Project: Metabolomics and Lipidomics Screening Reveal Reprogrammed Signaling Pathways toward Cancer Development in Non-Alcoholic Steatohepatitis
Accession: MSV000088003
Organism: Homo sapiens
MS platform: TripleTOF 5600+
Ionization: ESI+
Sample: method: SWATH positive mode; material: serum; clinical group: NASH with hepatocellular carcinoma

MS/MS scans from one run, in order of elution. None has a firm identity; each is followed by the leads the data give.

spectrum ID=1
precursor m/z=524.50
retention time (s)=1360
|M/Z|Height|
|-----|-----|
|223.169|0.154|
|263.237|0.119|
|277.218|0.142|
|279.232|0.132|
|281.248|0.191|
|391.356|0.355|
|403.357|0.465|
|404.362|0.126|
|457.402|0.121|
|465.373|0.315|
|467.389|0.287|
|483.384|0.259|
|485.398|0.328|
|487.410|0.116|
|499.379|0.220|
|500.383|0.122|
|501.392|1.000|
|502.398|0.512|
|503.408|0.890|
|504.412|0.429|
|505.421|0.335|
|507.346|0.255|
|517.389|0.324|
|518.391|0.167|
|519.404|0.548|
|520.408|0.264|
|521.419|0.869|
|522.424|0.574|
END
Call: Reads as siloxane background ion. This scan alone may not settle the call. Confidence 0.93.

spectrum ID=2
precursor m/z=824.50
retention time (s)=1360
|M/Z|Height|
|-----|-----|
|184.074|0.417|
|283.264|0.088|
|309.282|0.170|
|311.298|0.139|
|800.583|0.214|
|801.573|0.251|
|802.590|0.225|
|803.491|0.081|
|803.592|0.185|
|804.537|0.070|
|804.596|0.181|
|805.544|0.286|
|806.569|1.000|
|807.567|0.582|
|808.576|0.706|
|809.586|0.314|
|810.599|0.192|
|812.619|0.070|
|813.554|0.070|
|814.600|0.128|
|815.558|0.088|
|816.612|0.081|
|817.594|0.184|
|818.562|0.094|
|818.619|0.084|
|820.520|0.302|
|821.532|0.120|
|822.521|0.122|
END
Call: Reads as siloxane background ion. This scan alone may not settle the call. Confidence 0.93.

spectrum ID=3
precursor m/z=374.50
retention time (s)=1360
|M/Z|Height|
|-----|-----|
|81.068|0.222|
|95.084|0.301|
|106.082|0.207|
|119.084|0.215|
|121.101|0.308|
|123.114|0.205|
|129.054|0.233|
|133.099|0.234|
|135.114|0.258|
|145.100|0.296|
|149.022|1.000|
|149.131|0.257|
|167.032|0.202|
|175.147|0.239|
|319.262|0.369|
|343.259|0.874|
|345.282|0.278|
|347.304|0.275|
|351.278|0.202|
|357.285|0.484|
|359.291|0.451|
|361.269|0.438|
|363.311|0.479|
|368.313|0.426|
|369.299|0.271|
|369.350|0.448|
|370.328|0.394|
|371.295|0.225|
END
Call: Reads as siloxane background ion. This scan alone may not settle the call. Confidence 0.93.

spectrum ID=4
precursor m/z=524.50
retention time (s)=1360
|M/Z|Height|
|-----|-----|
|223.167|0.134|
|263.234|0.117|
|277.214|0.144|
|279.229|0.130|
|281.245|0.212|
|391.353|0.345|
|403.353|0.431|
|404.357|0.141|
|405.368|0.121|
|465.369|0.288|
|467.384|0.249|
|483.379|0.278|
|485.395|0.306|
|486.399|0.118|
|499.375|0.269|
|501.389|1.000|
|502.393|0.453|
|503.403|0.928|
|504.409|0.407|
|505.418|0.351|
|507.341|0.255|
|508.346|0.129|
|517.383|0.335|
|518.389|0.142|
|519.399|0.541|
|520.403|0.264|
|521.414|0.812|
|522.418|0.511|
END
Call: Reads as siloxane background ion. This scan alone may not settle the call. Confidence 0.93.

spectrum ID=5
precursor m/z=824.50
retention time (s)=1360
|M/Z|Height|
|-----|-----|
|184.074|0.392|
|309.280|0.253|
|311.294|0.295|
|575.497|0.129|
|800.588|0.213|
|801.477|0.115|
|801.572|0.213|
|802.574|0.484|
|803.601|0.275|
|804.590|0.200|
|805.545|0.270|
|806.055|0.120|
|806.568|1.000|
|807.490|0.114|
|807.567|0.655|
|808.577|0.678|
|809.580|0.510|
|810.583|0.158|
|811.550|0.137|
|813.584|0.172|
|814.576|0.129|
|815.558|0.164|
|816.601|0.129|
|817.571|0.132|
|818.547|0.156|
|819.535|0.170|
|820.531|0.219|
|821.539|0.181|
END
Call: Reads as siloxane background ion. This scan alone may not settle the call. Confidence 0.93.

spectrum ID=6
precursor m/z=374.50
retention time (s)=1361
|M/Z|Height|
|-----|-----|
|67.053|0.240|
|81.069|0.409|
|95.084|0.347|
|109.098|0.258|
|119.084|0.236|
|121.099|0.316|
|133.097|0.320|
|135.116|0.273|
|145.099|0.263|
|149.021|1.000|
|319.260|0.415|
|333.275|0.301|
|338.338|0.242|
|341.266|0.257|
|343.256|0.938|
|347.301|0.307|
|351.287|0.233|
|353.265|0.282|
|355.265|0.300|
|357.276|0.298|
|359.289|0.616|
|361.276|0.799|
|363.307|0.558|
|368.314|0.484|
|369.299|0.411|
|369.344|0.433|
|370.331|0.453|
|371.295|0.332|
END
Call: Reads as siloxane background ion. This scan alone may not settle the call. Confidence 0.93.

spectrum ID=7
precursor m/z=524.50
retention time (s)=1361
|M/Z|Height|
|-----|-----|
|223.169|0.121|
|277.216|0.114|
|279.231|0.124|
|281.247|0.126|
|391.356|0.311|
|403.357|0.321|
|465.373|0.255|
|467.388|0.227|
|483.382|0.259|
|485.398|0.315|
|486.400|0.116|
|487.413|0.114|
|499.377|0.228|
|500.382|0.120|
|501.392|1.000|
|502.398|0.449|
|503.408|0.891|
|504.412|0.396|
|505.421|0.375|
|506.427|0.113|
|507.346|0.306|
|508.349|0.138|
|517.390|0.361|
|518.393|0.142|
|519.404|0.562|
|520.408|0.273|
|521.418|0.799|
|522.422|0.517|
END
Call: Reads as siloxane background ion. This scan alone may not settle the call. Confidence 0.93.

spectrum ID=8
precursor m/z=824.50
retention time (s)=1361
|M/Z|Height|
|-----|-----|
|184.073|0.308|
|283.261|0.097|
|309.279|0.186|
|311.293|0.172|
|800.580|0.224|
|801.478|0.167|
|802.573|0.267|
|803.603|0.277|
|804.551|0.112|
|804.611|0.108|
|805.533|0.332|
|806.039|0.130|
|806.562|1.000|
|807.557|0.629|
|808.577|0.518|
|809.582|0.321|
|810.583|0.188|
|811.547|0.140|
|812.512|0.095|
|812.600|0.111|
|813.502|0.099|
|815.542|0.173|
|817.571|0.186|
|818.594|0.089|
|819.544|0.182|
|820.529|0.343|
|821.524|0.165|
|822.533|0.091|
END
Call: Reads as siloxane background ion. This scan alone may not settle the call. Confidence 0.93.

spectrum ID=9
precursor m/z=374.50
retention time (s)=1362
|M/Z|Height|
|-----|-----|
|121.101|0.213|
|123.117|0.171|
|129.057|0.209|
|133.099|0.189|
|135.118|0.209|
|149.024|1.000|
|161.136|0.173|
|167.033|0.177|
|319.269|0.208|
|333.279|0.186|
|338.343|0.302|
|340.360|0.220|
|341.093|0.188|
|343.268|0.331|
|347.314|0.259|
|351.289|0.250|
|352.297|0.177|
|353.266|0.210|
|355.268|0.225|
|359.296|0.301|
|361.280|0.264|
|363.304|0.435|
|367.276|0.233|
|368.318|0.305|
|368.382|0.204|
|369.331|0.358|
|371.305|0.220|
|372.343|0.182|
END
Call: Reads as siloxane background ion. This scan alone may not settle the call. Confidence 0.93.

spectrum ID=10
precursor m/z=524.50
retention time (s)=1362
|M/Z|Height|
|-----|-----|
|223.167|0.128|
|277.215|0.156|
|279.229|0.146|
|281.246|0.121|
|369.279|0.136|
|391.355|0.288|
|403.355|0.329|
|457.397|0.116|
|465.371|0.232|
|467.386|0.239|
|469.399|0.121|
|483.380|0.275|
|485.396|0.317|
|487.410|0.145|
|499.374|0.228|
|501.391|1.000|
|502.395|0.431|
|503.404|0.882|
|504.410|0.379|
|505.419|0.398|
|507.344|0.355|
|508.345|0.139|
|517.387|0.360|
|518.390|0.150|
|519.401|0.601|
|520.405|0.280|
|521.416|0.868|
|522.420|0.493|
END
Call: Reads as siloxane background ion. This scan alone may not settle the call. Confidence 0.93.

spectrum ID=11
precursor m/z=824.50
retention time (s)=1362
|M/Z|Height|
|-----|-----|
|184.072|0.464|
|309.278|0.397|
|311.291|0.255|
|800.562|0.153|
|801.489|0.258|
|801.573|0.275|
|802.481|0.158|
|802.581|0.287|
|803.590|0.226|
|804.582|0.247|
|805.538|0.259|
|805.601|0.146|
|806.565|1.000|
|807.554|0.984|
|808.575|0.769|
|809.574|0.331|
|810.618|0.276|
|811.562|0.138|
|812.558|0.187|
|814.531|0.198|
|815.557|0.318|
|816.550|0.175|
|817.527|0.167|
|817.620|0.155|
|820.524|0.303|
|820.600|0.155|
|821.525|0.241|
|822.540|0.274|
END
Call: Reads as siloxane background ion. This scan alone may not settle the call. Confidence 0.93.

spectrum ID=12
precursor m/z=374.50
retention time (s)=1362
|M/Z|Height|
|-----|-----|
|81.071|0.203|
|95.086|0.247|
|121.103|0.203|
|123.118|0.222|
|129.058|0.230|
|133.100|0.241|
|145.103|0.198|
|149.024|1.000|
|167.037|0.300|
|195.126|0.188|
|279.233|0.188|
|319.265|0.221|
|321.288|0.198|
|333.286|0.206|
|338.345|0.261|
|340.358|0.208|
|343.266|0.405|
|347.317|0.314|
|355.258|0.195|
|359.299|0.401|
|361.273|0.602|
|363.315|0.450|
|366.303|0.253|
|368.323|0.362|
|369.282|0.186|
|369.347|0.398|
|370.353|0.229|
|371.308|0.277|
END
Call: Reads as siloxane background ion. This scan alone may not settle the call. Confidence 0.93.

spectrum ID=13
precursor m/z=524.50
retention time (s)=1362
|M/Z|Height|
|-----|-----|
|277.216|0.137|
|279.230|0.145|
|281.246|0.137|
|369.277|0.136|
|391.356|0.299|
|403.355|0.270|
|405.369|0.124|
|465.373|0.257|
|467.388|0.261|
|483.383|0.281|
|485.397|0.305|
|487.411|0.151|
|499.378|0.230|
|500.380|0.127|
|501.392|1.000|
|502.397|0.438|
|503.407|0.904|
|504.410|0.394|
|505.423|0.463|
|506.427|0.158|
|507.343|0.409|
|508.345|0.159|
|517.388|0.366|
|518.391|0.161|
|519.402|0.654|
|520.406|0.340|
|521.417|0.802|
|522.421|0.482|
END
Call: Reads as siloxane background ion. This scan alone may not settle the call. Confidence 0.93.

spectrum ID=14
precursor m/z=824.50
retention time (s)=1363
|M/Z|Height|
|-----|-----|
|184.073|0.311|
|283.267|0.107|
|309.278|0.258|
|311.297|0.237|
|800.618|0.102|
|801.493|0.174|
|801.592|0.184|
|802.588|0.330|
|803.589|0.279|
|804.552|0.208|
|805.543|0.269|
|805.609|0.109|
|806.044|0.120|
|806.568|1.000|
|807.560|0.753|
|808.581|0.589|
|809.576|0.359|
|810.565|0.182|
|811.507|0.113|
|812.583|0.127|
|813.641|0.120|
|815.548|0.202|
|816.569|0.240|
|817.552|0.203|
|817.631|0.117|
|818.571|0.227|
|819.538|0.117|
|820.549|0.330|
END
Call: Reads as siloxane background ion. This scan alone may not settle the call. Confidence 0.93.

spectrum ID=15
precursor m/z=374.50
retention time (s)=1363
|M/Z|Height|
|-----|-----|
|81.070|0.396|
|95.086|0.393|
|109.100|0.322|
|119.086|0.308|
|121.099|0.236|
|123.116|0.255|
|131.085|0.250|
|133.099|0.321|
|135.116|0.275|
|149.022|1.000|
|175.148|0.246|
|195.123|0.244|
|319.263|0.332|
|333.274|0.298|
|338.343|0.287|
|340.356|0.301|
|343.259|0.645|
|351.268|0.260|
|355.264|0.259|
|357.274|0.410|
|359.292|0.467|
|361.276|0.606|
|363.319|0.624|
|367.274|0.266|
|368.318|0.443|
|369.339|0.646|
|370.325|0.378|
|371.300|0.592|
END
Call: Reads as siloxane background ion. This scan alone may not settle the call. Confidence 0.93.

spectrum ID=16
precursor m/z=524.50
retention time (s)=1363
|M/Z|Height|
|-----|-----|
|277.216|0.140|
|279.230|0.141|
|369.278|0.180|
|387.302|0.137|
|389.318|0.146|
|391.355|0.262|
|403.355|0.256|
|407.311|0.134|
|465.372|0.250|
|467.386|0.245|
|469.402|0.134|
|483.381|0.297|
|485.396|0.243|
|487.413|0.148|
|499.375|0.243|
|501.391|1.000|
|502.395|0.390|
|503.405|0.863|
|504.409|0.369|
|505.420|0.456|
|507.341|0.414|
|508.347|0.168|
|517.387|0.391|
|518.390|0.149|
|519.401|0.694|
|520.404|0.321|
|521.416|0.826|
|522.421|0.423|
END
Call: Reads as siloxane background ion. This scan alone may not settle the call. Confidence 0.93.

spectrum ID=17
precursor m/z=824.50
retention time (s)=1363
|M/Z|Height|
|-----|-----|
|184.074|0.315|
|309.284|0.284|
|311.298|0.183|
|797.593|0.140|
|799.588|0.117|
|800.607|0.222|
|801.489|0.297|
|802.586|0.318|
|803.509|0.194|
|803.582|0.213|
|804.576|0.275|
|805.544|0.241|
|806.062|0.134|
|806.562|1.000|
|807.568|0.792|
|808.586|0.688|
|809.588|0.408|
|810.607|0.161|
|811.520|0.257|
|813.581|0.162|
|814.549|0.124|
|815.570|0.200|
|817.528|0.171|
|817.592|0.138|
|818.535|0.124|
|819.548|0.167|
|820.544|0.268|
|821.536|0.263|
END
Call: Reads as siloxane background ion. This scan alone may not settle the call. Confidence 0.93.

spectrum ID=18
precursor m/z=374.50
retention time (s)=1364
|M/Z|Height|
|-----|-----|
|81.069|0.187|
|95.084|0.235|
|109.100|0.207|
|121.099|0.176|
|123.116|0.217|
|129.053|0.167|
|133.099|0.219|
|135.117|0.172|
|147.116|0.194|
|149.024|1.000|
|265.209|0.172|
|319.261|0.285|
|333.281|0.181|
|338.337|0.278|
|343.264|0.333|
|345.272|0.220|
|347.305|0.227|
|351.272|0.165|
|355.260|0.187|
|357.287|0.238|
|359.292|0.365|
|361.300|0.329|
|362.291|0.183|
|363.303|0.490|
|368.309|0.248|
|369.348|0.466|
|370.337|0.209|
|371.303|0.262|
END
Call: Reads as siloxane background ion. This scan alone may not settle the call. Confidence 0.93.

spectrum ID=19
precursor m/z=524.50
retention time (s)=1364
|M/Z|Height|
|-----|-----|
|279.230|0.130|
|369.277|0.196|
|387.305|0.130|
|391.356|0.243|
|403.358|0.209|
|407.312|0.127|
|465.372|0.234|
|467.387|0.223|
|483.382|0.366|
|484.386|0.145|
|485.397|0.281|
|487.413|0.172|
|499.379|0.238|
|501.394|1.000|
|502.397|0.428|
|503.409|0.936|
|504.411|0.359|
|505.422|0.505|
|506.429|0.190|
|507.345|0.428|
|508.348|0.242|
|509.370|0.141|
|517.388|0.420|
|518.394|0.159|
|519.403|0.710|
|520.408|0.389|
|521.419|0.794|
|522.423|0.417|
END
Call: Reads as siloxane background ion. This scan alone may not settle the call. Confidence 0.93.
